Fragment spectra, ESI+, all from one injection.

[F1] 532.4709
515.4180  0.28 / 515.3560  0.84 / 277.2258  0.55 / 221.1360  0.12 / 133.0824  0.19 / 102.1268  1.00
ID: Best ion formula, uncertain: C34H62NO3+. This scan alone may not settle the call. RT 5.5 min.

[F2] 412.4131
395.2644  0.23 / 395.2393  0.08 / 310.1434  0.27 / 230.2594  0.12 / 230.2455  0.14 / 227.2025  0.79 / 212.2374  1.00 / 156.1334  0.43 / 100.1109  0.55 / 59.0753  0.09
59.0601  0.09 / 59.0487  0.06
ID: By mass alone: 59.0601 C2H7N2+, 59.0487 C3H7O+. No confident formula. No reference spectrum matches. RT 5.8 min.

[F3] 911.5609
911.5623  1.00 = precursor / 782.5773  0.03 / 782.5438  0.01 / 629.5503  0.12 / 629.5268  0.04 / 627.5419  0.02 = C36H77NaO4P+ / 283.0208  0.09 / 283.0080  0.03 = C11H7O9+
ID: Likely the lipid PI 38:3 (C47H85O13P, [M+Na]+). RT 6.1 min.

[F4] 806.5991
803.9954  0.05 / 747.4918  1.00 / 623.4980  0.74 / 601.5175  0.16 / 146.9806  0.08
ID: Best ion formula, uncertain: C45H86NNaO7P+. This ion alone may not settle the call. RT 6.3 min.

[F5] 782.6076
782.6030  1.00 = precursor / 739.4603  0.03 / 723.4890  0.01 / 641.5511  0.03 = C42H73O4+ / 627.5368  0.01 / 184.0726  0.16 = C5H15NO4P+
ID: Best ion formula, uncertain: C45H85NO7P+. RT 7.0 min.

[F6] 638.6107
638.6076  1.00 = precursor / 621.3074  0.01 / 565.2496  0.01 / 311.2950  0.19 = C20H39O2+ / 283.2647  0.16
ID: Best ion formula, uncertain: C40H80NO4+. RT 7.0 min.

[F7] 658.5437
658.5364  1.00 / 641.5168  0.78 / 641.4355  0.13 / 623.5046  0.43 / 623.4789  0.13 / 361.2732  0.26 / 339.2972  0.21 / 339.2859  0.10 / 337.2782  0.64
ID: Best ion formula, uncertain: C41H72NO5+. This scan alone may not settle the call. RT 7.3 min.

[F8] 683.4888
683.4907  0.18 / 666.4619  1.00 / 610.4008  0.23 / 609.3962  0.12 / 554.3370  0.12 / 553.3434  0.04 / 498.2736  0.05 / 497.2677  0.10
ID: Mass differences fit NH3 to 666.4619. Tentative formulas, best first: C43H63N4O3+ (74% of fragment height). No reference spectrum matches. RT 7.7 min.

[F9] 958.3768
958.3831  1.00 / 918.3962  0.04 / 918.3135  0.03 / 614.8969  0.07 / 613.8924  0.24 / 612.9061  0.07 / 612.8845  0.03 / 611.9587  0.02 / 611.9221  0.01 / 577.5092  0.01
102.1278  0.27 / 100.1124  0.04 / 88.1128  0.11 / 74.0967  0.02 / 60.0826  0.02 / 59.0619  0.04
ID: By mass alone: 102.1278 C6H16N+, 100.1124 C6H14N+, 88.1128 C5H14N+, 74.0967 C4H12N+. No confident formula. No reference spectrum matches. RT 10.5 min.

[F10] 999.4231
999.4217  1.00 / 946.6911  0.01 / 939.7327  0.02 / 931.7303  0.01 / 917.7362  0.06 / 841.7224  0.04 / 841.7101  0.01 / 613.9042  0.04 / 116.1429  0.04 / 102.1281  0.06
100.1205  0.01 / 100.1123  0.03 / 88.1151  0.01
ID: By mass alone: 116.1429 C7H18N+, 102.1281 C6H16N+, 100.1123 C6H14N+. No confident formula. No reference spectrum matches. RT 10.5 min.

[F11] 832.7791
832.7673  1.00 = precursor / 815.7444  0.16 = C53H99O5+ (NH3 lost) / 797.7341  0.05 = C53H97O4+ (H2O + NH3 lost) / 589.5576  0.03 = C39H73O3+ / 587.5396  0.09 = C39H71O3+ / 579.5341  0.03 = C37H71O4+ / 575.5038  0.09 = C37H67O4+ / 573.4927  0.12 / 563.5396  0.09 = C37H71O3+ / 561.5651  0.02
561.5284  0.12 / 559.5101  0.56 = C37H67O3+ / 551.4996  0.15 / 549.5101  0.02 / 547.4655  0.03 / 537.5253  0.37 = C35H69O3+ / 535.5129  0.20 / 533.4941  0.07 = C35H65O3+
ID: Best ion formula, uncertain: C53H102NO5+. RT 10.6 min.

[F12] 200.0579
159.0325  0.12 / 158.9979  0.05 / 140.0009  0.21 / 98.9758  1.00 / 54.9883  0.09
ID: Reads as calcium adduct ion (CaC7H14NO3+). RT 11.7 min.

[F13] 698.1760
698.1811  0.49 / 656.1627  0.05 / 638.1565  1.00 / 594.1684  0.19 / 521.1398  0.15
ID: Mass differences fit C2H4O2 to 638.1565. Tentative formulas, best first: C26H36NO21+ (100% of fragment height); C24H37NNaO21+ (100% of fragment height). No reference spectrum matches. RT 11.8 min.

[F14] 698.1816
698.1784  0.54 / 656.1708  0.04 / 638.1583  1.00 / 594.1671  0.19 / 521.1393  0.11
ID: Mass differences fit C2H4O2 to 638.1583. Tentative formulas, best first: C44H28NO8+ (100% of fragment height). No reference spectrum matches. RT 12.5 min.

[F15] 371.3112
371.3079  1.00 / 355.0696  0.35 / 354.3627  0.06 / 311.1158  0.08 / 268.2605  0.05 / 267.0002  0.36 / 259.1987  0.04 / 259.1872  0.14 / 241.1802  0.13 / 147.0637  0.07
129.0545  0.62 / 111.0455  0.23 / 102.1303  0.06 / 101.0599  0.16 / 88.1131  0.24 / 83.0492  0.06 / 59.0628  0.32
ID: By mass alone: 129.0545 C6H9O3+, 101.0599 C5H9O2+, 83.0492 C5H7O+. No confident formula. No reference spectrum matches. RT 13.2 min.

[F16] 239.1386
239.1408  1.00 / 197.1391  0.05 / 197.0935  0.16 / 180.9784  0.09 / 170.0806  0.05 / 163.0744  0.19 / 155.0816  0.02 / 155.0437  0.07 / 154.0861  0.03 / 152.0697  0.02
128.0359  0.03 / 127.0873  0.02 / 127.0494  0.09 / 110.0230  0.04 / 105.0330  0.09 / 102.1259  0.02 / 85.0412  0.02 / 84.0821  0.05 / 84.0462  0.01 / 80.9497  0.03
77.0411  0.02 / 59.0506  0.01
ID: By mass alone: 155.0816 C7H11N2O2+, 154.0861 C8H12NO2+, 127.0873 C6H11N2O+, 127.0494 C5H7N2O2+, 110.0230 C5H4NO2+. No confident formula. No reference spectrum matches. RT 14.4 min.

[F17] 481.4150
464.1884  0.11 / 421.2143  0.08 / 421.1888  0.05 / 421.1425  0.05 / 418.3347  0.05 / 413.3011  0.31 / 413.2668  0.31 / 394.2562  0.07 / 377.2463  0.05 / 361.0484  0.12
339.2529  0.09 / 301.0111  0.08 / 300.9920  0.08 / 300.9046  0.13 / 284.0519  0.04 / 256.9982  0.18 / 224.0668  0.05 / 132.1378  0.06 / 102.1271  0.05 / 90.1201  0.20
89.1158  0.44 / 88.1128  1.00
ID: By mass alone: 132.1378 C7H18NO+, 88.1128 C5H14N+. No confident formula. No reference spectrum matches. RT 15.2 min.

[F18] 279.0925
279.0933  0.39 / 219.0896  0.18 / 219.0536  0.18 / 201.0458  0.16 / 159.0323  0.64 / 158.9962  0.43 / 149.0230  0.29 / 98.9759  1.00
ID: Reads as metal adduct ion. RT 16.6 min.

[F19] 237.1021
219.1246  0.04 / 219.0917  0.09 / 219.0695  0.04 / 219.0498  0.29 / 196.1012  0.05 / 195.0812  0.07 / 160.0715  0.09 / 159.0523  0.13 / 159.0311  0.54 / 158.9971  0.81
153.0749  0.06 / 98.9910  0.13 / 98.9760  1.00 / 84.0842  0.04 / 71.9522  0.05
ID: Reads as calcium adduct ion (CaC9H20NO2Na+). RT 18.2 min.

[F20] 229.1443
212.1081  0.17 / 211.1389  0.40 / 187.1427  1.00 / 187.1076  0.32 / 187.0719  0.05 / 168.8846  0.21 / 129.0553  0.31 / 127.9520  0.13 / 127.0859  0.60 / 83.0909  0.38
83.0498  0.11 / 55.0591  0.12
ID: By mass alone: 129.0553 C6H9O3+, 83.0498 C5H7O+. No confident formula. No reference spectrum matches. RT 18.9 min.

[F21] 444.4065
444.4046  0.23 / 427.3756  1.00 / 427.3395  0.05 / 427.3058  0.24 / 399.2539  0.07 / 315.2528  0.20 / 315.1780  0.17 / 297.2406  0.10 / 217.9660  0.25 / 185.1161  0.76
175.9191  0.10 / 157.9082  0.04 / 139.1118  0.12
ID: By mass alone: 139.1118 C9H15O+. Tentative formulas, best first: C26H54NO4+ (44% of fragment height). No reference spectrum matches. RT 19.1 min.

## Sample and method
Organism or sample type: Homo sapiens
Study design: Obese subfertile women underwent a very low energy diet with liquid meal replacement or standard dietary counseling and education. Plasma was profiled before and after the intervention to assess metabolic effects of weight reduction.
Material: plasma
Dataset: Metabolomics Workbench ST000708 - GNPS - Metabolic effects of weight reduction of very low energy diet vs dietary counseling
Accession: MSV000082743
